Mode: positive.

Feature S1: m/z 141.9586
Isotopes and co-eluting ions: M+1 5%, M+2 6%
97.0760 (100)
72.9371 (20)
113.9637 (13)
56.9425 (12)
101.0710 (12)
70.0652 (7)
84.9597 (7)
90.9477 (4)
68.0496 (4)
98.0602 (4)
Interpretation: Reads as inorganic or metal-containing ion. A better scan would help confirm this. Retention time: 65 s. CE 40.

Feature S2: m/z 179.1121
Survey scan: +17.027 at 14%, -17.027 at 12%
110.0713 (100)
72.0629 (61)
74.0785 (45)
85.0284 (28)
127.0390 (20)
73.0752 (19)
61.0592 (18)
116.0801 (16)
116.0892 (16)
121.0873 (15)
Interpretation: No formula scored well. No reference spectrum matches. Retention time: 65 s. CE 40.

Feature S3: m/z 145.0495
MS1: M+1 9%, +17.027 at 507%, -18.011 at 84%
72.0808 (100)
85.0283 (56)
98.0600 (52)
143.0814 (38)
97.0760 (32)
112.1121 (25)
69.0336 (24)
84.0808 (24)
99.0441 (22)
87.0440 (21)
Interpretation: Neutral losses: CH2O2 to 99.0441, C2H4O2 to 85.0283. By mass alone: 99.0441 C5H7O2+, 87.0440 C4H7O2+, 85.0283 C4H5O2+, 69.0336 C4H5O+. No formula scored well. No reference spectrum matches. Retention time: 65 s. CE 40.

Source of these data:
Organism or sample type: Caenorhabditis elegans
Run details: method: positive mode; treatment: heat shock; extract: Unfractionated
Dataset: Heatshock response of C. elegans using IROA (II)
